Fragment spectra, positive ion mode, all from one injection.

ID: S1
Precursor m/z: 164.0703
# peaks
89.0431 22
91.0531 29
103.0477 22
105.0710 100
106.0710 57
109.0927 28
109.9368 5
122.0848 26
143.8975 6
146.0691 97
Best ion formula, uncertain: C9H10NO2+. Some main peaks are unassigned, so the spectrum may be mixed. RT 773 s.

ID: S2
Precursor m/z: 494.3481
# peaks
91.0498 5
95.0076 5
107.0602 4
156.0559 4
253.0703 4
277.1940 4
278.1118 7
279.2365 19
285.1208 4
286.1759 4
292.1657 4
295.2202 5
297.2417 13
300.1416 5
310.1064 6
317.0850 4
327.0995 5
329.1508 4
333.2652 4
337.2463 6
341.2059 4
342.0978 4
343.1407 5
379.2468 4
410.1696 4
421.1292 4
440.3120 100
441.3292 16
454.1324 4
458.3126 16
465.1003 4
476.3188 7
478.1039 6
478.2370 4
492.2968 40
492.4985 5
Best ion formula, uncertain: C28H48NO6+. Class: Steroids and steroid derivatives. Confidence 0.58. RT 777 s.
Possible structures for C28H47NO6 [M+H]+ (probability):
  CCOC(=O)CNC(=O)CCC(C)C1CCC2C3C(O)CC4CC(O)CCC4(C)C3CC(O)C12C (33%)
  something else (67%)
Annotated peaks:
  440.3120: C28H42NO3+
  379.2468: C22H35O5+
  300.1416: C14H22NO6+
  297.2417: C18H33O3+

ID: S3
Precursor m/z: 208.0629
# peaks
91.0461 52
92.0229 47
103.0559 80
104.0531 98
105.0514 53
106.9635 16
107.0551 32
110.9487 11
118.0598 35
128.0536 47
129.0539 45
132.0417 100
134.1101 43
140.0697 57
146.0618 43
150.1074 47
Ranked ion formulas (unconfirmed): C7H14NO4S+, score 0.53. Top candidate: [M+H]+ of C7H13NO4S. Under C7H14NO4S+: peaks explained: 146.0618 C6H12NOS+, 140.0697 C7H10NO2+, 129.0539 C6H9O3+, 128.0536 C6H10NS+, 104.0531 C4H10NS+, 103.0559 C5H11S+. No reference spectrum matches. RT 782 s.

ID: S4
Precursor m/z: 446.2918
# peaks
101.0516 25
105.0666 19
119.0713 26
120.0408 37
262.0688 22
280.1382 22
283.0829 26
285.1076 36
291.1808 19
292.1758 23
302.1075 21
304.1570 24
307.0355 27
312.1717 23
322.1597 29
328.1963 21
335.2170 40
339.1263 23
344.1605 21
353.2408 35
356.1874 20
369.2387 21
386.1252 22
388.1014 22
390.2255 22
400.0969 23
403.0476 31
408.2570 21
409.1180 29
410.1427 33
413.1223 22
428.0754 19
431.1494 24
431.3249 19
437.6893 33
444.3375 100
Best ion formula, uncertain: C26H40NO5+. This ion alone may not settle the call. Some main peaks are unassigned, so the spectrum may be mixed. RT 785 s.

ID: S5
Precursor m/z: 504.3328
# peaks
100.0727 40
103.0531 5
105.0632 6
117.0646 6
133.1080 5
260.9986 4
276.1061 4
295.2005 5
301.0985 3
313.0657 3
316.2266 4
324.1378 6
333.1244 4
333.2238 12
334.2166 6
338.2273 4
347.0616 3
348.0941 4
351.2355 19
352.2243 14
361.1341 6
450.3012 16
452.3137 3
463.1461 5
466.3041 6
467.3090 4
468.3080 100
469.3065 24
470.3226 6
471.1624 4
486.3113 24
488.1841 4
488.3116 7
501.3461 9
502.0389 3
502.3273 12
Best ion formula, uncertain: C22H50NO11+. This spectrum alone may not be enough to confirm it. RT 788 s.

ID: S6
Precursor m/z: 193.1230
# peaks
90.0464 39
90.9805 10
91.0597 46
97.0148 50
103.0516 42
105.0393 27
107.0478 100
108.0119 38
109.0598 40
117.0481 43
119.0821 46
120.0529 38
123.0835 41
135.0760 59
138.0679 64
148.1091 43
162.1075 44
Ion C12H17O2+, likely [M+H]+ of C12H16O2; structure open. Some main peaks are unassigned, so the spectrum may be mixed. RT 791 s.

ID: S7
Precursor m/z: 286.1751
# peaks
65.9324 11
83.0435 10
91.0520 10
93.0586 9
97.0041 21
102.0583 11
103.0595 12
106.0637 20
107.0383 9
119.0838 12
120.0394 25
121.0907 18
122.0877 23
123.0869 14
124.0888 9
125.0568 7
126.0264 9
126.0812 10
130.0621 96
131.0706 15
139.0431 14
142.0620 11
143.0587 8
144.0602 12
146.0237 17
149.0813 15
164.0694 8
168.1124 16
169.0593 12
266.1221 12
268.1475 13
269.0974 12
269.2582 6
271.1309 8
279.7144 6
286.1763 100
Ranked ion formulas (unconfirmed): C13H24N3O4+, score 0.11. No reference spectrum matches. RT 794 s.

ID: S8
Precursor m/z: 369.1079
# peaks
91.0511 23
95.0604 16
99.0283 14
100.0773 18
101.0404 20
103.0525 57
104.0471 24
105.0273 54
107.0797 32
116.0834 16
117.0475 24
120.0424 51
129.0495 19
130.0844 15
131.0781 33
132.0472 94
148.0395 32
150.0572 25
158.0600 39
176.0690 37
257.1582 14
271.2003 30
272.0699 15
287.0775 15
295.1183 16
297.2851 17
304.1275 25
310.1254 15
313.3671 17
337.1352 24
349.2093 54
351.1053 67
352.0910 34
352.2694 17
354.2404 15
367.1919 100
Low-mass fragments fit 107.0797 C3H11N2O2+, 95.0604 C5H7N2+. No formula scored well. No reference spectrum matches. RT 794 s.

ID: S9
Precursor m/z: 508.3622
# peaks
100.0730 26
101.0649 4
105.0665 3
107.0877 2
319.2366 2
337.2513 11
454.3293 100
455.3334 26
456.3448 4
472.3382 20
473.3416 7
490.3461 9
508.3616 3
Likely Val-CA, CC(C)C(NC(=O)CCC(C)C1CCC2C3C(O)CC4CC(O)CCC4(C)C3CC(O)C12C)C(=O)O or a close isomer (C29H49NO6, [M+H]+). Class: Steroids and steroid derivatives. Confidence 0.72. RT 800 s.
Annotated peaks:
  508.3616: precursor
  490.3461: C29H48NO5+
  472.3382: C29H46NO4+
  454.3293: C29H44NO3+

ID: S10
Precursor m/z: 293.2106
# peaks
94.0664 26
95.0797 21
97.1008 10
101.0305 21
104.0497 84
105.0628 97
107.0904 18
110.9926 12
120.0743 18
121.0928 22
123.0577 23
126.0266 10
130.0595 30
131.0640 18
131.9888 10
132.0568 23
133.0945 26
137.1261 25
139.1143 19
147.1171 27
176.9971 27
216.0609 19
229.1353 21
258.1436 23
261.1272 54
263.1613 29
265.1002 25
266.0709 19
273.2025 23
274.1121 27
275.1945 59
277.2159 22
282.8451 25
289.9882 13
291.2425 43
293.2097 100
Best ion formula, uncertain: C18H29O3+. This ion alone may not settle the call. Some main peaks are unassigned, so the spectrum may be mixed. RT 803 s.

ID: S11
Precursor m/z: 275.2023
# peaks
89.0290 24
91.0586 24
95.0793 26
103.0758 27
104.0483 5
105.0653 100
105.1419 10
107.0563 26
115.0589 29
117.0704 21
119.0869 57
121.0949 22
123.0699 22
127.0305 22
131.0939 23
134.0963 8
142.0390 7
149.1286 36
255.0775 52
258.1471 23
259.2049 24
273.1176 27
Low-mass fragments fit 121.0949 C4H13N2O2+. No formula scored well. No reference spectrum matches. RT 804 s.

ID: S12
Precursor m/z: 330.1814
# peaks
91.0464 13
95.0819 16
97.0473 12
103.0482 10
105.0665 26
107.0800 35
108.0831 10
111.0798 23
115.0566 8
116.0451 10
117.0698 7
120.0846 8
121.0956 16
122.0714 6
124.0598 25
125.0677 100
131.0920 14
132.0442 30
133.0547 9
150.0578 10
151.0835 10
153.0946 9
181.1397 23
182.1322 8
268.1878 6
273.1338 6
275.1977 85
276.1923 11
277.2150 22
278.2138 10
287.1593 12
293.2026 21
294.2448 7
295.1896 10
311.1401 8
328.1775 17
Low-mass fragments fit 117.0698 C9H9+, 103.0482 C3H7N2O2+. No formula scored well. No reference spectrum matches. RT 805 s.

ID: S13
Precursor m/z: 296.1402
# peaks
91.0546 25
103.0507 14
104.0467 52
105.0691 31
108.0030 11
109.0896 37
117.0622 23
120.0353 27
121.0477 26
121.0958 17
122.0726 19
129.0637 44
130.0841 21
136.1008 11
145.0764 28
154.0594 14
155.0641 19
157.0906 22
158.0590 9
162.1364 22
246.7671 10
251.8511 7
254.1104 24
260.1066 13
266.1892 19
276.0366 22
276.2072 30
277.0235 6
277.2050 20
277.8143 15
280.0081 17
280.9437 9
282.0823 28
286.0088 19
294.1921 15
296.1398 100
Best ion formula, uncertain: C17H18N3O2+. RT 811 s.

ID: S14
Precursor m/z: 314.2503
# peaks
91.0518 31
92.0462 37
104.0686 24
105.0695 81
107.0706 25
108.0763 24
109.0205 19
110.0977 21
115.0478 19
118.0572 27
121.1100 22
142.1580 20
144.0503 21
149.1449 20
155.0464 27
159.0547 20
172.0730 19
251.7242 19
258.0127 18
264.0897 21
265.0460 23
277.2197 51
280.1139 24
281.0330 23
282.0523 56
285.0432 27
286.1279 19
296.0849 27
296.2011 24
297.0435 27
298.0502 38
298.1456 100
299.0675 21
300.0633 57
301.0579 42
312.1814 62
Low-mass fragments fit 142.1580 C9H20N+, 110.0977 C7H12N+, 104.0686 C4H10NO2+. No formula scored well. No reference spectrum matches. RT 812 s.

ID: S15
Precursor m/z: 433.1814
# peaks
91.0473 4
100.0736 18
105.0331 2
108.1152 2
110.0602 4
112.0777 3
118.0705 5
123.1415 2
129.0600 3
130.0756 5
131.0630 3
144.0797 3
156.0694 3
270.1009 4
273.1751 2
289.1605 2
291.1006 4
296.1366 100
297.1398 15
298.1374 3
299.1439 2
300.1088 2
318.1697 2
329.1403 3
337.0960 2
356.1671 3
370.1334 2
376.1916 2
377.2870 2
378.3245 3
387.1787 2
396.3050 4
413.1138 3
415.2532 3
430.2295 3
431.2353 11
Ranked ion formulas (unconfirmed): C22H29N2O5S+, score 0.12. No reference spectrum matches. RT 813 s.

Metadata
Sample origin: Bacteria (unidentified marine isolate)
MS platform: micrOTOF-Q II
Insecticidal activity class: C
Medium: A1 liquid medium
Method: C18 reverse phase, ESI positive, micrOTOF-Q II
Material: bacterial culture extract
Extract: ethyl acetate
Data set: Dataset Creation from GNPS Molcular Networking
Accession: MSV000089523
